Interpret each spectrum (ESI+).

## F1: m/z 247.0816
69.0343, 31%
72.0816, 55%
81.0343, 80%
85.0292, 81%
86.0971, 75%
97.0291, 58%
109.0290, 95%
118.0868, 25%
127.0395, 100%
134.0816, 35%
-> Neutral losses: C6H10O5 to 85.0292. Fragments with one fitting formula: 127.0395 C6H7O3+, 109.0290 C6H5O2+, 97.0291 C5H5O2+, 85.0292 C4H5O2+, 81.0343 C5H5O+, 72.0816 C4H10N+, 69.0343 C4H5O+. No formula scored well. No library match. It comes off at 288 s.

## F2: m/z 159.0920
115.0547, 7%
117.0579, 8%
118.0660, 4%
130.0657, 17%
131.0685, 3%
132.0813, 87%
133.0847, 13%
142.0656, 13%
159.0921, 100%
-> Ion C10H11N2+, likely [M+H]+ of C10H10N2; structure open. It comes off at 298 s.
Fragment ions: 159.0921 C10H11N2+ precursor; 142.0656 C10H8N+ (NH3 lost); 132.0813 C9H10N+ (HCN lost); 130.0657 C9H8N+ (CH3N lost); 118.0660 C8H8N+ (C2H3N lost); 115.0547 C9H7+ (CH4N2 lost)
Possible structures for C10H10N2 [M+H]+ (probability): 1,2,3,4-tetrahydropyrrolo[2,3-b]indole, c1ccc2c3c([nH]c2c1)NCC3: 13%; something else: 87%

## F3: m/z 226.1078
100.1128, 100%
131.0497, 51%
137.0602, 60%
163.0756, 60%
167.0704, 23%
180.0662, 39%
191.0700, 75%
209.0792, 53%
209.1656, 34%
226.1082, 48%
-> Ion formula C11H16NO4+; adduct and structure open. It comes off at 297 s.
Fragment ions: 226.1082 C11H16NO4+ precursor; 180.0662 C9H10NO3+ (C2H6O lost); 167.0704 C9H11O3+ (C2H5NO lost); 163.0756 C10H11O2+ (CH5NO2 lost); 137.0602 C8H9O2+ (C3H7NO2 lost); 131.0497 C9H7O+ (C2H9NO3 lost)

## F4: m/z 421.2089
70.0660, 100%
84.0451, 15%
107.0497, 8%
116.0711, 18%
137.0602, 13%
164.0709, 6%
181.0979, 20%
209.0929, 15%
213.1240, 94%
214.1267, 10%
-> Ion C20H29N4O6+, likely [M+H]+ of C20H28N4O6; structure open. Likely class: Polypeptides. It comes off at 293 s.
Fragment ions: 213.1240 C10H17N2O3+; 209.0929 C10H13N2O3+; 181.0979 C9H13N2O2+; 164.0709 C9H10NO2+; 137.0602 C8H9O2+; 116.0711 C5H10NO2+; 107.0497 C7H7O+; 84.0451 C4H6NO+; 70.0660 C4H8N+
Possible structures for C20H28N4O6 [M+H]+ (probability): O=C1CCC(C(=O)N2CCCC2C(=O)N2CCCC2C(=O)N2CCCC2C(=O)O)N1 (in silico): 10%; something else: 90%

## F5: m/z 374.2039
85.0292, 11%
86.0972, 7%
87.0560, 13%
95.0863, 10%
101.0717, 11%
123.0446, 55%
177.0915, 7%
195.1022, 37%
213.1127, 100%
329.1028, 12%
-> Fragments with one fitting formula: 123.0446 C7H7O2+, 101.0717 C4H9N2O+, 95.0863 C7H11+, 87.0560 C3H7N2O+, 86.0972 C5H12N+, 85.0292 C4H5O2+. No formula scored well. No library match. It comes off at 289 s.

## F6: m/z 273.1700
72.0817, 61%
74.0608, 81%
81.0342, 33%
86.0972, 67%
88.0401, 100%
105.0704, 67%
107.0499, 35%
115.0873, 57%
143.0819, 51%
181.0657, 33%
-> Fragments with one fitting formula: 115.0873 C5H11N2O+, 86.0972 C5H12N+, 81.0342 C5H5O+, 74.0608 C3H8NO+. No formula scored well. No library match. It comes off at 296 s.

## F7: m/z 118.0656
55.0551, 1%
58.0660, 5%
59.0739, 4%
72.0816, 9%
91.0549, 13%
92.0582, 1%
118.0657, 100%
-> Ion formula C8H8N+; adduct and structure open. It comes off at 297 s.

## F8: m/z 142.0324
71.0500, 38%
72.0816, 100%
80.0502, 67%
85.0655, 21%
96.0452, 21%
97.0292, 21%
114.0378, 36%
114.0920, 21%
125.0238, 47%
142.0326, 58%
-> Ion formula C6H8NOS+; adduct and structure open. It comes off at 281 s.

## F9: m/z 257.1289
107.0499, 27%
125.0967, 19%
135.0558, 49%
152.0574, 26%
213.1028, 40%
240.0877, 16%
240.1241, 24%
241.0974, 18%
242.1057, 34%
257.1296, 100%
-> Best ion formula, uncertain: C15H17N2O2+. It comes off at 283 s.
Fragment ions: 257.1296 C15H17N2O2+ precursor; 242.1057 C14H14N2O2+•; 213.1028 C13H13N2O+ (C2H4O lost); 135.0558 C7H7N2O+; 125.0967 C8H13O+; 107.0499 C7H7O+

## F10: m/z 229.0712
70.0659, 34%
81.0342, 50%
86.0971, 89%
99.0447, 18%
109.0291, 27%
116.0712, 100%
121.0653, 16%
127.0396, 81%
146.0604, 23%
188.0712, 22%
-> Fragments with one fitting formula: 146.0604 C9H8NO+, 127.0396 C6H7O3+, 121.0653 C8H9O+, 109.0291 C6H5O2+, 99.0447 C5H7O2+, 81.0342 C5H5O+, 70.0659 C4H8N+. No formula scored well. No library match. It comes off at 296 s.

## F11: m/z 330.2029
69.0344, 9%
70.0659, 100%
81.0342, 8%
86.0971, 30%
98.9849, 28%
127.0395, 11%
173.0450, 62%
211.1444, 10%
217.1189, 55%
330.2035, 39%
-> Tentatively Ile-Pro-Thr, CCC(C)C(N)C(=O)N1CCCC1C(=O)NC(C(=O)O)C(C)O or a related isomer (C15H27N3O5, [M+H]+). It comes off at 294 s.
Fragment ions: 330.2035 C15H28N3O5+ precursor; 217.1189 C9H17N2O4+; 211.1444 C11H19N2O2+; 173.0450 C7H9O5+; 127.0395 C6H7O3+; 86.0971 C5H12N+; 81.0342 C5H5O+; 70.0659 C4H8N+; 69.0344 C4H5O+

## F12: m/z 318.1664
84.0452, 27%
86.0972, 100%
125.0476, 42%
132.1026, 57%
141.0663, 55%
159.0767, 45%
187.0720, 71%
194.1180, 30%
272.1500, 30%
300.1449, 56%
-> Best ion formula, uncertain: C13H24N3O6+. This spectrum alone may not be enough to confirm it. It comes off at 281 s.
Fragment ions: 194.1180 C11H16NO2+; 187.0720 C7H11N2O4+; 159.0767 C6H11N2O3+; 141.0663 C6H9N2O2+; 132.1026 C6H14NO2+; 125.0476 C6H7NO2+•; 86.0972 C5H12N+; 84.0452 C4H6NO+

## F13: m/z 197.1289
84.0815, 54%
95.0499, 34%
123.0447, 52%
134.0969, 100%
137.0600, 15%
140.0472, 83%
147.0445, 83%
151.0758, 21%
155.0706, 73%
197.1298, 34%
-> Ion C10H17N2O2+, likely [M+H]+ of C10H16N2O2; structure open. It comes off at 292 s.

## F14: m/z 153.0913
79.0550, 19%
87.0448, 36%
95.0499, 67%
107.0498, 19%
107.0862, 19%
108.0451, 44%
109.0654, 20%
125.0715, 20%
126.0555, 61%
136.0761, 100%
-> Neutral losses: CH2O2 to 107.0862, C2H6O to 107.0498. Fragments with one fitting formula: 125.0715 C6H9N2O+, 109.0654 C7H9O+, 108.0451 C6H6NO+, 107.0862 C8H11+, 107.0498 C7H7O+, 95.0499 C6H7O+, 87.0448 C4H7O2+, 79.0550 C6H7+. No formula scored well. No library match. It comes off at 280 s.

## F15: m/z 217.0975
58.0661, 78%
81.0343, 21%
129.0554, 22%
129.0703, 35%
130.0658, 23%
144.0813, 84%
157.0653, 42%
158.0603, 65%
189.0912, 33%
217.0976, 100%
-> Ion C12H13N2O2+, likely [M+H]+ of C12H12N2O2; structure open. It comes off at 284 s.
Fragment ions: 217.0976 C12H13N2O2+ precursor; 158.0603 C10H8NO+ (C2H5NO lost); 157.0653 C11H9O+ (CH4N2O lost); 144.0813 C10H10N+ (C2H3NO2 lost); 130.0658 C9H8N+ (C3H5NO2 lost); 129.0703 C10H9+ (C2H4N2O2 lost); 81.0343 C5H5O+; 58.0661 C3H8N+

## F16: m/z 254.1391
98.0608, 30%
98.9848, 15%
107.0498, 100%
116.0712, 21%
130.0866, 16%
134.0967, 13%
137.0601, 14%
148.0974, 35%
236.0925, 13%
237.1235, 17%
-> Ion C13H20NO4+, likely [M+H]+ of C13H19NO4; structure open. It comes off at 283 s.
Fragment ions: 148.0974 C6H14NO3+; 137.0601 C8H9O2+; 134.0967 C9H12N+; 130.0866 C6H12NO2+; 116.0712 C5H10NO2+; 107.0498 C7H7O+; 98.0608 C5H8NO+

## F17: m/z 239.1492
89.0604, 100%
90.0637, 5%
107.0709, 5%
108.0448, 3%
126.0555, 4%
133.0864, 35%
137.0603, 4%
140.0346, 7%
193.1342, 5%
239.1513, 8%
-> Likely pentaethylene glycol, OCCOCCOCCOCCOCCO or a close isomer (C10H22O6, [M+H]+). Likely class: Organooxygen compounds. It comes off at 285 s.
Fragment ions: 239.1513 C10H23O6+ precursor; 137.0603 C8H9O2+; 133.0864 C6H13O3+; 107.0709 C4H11O3+; 89.0604 C4H9O2+
Possible structures for C10H22O6 [M+H]+ (probability): pentaethylene glycol, OCCOCCOCCOCCOCCO: 41%; something else: 59%

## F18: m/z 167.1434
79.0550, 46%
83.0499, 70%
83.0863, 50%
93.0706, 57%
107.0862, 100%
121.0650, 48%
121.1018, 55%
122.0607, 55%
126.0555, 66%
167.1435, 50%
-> Ion C11H19O+, likely [M+H]+ of C11H18O; structure open. It comes off at 281 s.
Fragment ions: 167.1435 C11H19O+ precursor; 121.1018 C9H13+ (C2H6O lost); 107.0862 C8H11+ (C3H8O lost); 93.0706 C7H9+ (C4H10O lost); 83.0863 C6H11+ (C5H8O lost); 83.0499 C5H7O+ (C6H12 lost); 79.0550 C6H7+ (C5H12O lost)

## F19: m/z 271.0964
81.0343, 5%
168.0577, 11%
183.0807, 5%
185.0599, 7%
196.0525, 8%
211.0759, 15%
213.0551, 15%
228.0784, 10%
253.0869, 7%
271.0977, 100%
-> Neutral losses: H2O to 253.0869, C2H4O2 to 211.0759. Fragments with one fitting formula: 81.0343 C5H5O+. Formula candidates: C8H19N2O6S+ (87% of fragment height). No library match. It comes off at 286 s.

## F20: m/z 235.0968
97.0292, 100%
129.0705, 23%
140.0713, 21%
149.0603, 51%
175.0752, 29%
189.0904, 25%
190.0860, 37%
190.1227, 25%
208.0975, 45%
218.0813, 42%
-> Neutral losses: C2H4O2 to 175.0752. Fragments with one fitting formula: 140.0713 C7H10NO2+, 129.0705 C10H9+, 97.0292 C5H5O2+. No formula scored well. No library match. It comes off at 290 s.

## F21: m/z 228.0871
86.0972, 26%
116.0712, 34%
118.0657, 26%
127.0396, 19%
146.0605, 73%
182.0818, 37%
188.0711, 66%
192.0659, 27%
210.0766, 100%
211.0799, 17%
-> Ion C10H14NO5+, likely [M+H]+ of C10H13NO5; structure open. It comes off at 300 s.
Fragment ions: 210.0766 C10H12NO4+ (H2O lost); 192.0659 C10H10NO3+ (2 H2O lost); 182.0818 C9H12NO3+ (CH2O2 lost); 146.0605 C9H8NO+ (CH6O4 lost); 127.0396 C6H7O3+; 118.0657 C8H8N+; 116.0712 C5H10NO2+

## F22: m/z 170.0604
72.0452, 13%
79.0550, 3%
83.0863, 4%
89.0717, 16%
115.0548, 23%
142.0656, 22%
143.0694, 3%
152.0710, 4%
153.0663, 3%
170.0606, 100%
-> Ion C11H8NO+, likely [M+H]+ of C11H7NO; structure open. It comes off at 298 s.

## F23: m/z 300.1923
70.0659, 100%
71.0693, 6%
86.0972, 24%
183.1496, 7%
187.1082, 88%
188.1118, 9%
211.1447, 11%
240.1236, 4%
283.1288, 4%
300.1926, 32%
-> Ion C14H26N3O4+, likely [M+H]+ of C14H25N3O4; structure open. It comes off at 279 s.
Fragment ions: 300.1926 C14H26N3O4+ precursor; 240.1236 C12H18NO4+ (C2H8N2 lost); 211.1447 C11H19N2O2+ (C3H7NO2 lost); 187.1082 C8H15N2O3+; 183.1496 C10H19N2O+; 86.0972 C5H12N+; 70.0659 C4H8N+
Possible structures for C14H25N3O4 [M+H]+ (probability): Ile-Pro-Ala, CCC(C)C(N)C(=O)N1CCCC1C(=O)NC(C)C(=O)O: 16%; Leu-Pro-Ala, CC(C)CC(N)C(=O)N1CCCC1C(=O)NC(C)C(=O)O: 11%; something else: 73%

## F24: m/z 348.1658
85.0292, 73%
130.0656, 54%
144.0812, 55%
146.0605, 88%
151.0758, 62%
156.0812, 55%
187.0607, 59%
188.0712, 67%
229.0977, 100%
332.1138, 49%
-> Ion formula C15H26NO8+; adduct and structure open. It comes off at 287 s.
Fragment ions: 188.0712 C11H10NO2+; 187.0607 C8H11O5+; 156.0812 C11H10N+; 151.0758 C9H11O2+; 85.0292 C4H5O2+

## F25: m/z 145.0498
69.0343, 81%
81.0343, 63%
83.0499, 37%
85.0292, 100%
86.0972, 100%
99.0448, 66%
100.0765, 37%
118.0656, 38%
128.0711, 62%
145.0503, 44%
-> Neutral losses: CH2O2 to 99.0448, C2H4O2 to 85.0292, CH2O2 + H2O to 81.0343. Fragments with one fitting formula: 99.0448 C5H7O2+, 85.0292 C4H5O2+, 83.0499 C5H7O+, 81.0343 C5H5O+, 69.0343 C4H5O+. No formula scored well. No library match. It comes off at 282 s.

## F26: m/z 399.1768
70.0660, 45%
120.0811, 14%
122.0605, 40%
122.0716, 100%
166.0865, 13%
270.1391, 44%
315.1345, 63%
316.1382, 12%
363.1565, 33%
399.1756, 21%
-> Best ion formula, uncertain: C19H23N6O4+. It comes off at 284 s.
Fragment ions: 399.1756 C19H23N6O4+ precursor; 315.1345 C15H17N5O3+•; 166.0865 C9H12NO2+; 122.0716 C6H8N3+; 122.0605 C7H8NO+; 120.0811 C8H10N+; 70.0660 C4H8N+

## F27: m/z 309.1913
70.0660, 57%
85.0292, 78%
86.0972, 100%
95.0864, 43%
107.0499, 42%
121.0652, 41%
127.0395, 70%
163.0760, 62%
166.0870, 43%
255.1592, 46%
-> Fragments with one fitting formula: 107.0499 C7H7O+, 95.0864 C7H11+, 86.0972 C5H12N+, 85.0292 C4H5O2+, 70.0660 C4H8N+. No formula scored well. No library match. It comes off at 296 s.

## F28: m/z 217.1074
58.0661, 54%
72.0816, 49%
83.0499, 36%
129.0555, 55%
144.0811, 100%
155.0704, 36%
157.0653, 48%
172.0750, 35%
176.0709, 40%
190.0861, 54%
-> Fragments with one fitting formula: 144.0811 C10H10N+, 129.0555 C6H9O3+, 83.0499 C5H7O+, 72.0816 C4H10N+. No formula scored well. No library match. It comes off at 289 s.

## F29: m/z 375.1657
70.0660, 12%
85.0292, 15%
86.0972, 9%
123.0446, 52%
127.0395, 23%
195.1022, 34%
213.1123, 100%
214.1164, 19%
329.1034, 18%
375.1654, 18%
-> Neutral losses: C6H10O5 to 213.1123, C6H12O6 to 195.1022. Fragments with one fitting formula: 127.0395 C6H7O3+, 123.0446 C7H7O2+, 86.0972 C5H12N+, 85.0292 C4H5O2+, 70.0660 C4H8N+. No formula scored well. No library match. It comes off at 291 s.

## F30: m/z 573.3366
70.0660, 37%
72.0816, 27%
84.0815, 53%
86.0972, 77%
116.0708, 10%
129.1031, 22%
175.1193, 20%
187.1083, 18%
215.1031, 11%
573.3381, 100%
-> Best ion formula, uncertain: C24H45N8O8+. It comes off at 293 s.
Fragment ions: 573.3381 C24H45N8O8+ precursor; 215.1031 C9H15N2O4+; 187.1083 C8H15N2O3+; 175.1193 C6H15N4O2+; 129.1031 C6H13N2O+; 116.0708 C5H10NO2+; 86.0972 C5H12N+; 84.0815 C5H10N+; 72.0816 C4H10N+; 70.0660 C4H8N+

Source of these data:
Sample origin: Cyrtopodium glutiniferum
Mass spectrometer: Q Exactive Plus
Preparation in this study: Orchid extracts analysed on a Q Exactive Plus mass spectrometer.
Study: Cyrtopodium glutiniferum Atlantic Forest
